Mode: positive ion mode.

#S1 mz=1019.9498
1019.9499 100 = precursor; 369.3520 31 = C27H45+; 161.1327 14 = C12H17+; 737.6939 10 = C54H89+; 147.1168 9 = C11H15+; 109.1014 9 = C8H13+; 135.1174 9 = C10H15+; 149.1327 8 = C11H17+;
689.6248 8 = C48H81O2+; 95.0855 8 = C7H11+; 175.1484 6 = C13H19+; 121.1007 5 = C9H13+; 259.2421 5 = C19H31+; 123.1176 5 = C9H15+; 743.6637 5; 367.3353 4 = C27H43+;
757.6919 4; 133.1013 4 = C10H13+; 107.0859 4 = C8H11+; 649.5865 4; 203.1793 4 = C15H23+; 247.2431 4 = C18H31+; 219.2106 4 = C16H27+; 233.2279 4;
301.2918 4; 243.2116 4 = C18H27+; 137.1318 4 = C10H17+; 651.6019 4
Result: Tentatively CC(C)CCCC(C)C1CCC2C3CC=C4CC(CCCCCCCCC=CCCCCCCCC(=O)OC5CCC6(C)C(=CCC7C6CCC6(C)C(C(C)CCCC(C)C)CCC76)C5)CCC4(C)C3CCC12C or a related isomer (C72H122O2, [M+H]+). (p = 0.50). Observed at 29.2 min.
Ranked candidates for C72H122O2 [M+H]+: CC(C)CCCC(C)C1CCC2C3CC=C4CC(CCCCCCCCC=CCCCCCCCC(=O)OC5CCC6(C)C(=CCC7C6CCC6(C)C(C(C)CCCC(C)C)CCC76)C5)CCC4(C)C3CCC12C (40%); not listed (60%)

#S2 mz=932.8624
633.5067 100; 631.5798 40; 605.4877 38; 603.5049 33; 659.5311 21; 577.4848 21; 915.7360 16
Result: Tentative composition C59H114NO6+. Much of the strong signal is not assigned to this ion. Observed at 29.2 min.

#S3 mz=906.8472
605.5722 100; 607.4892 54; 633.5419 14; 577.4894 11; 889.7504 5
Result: Tentative composition C57H112NO6+. A better scan would help confirm this. (p = 0.79). Observed at 29.3 min.

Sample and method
Sample origin: Homo sapiens
Instrument: LTQ Velos ETD
Preparation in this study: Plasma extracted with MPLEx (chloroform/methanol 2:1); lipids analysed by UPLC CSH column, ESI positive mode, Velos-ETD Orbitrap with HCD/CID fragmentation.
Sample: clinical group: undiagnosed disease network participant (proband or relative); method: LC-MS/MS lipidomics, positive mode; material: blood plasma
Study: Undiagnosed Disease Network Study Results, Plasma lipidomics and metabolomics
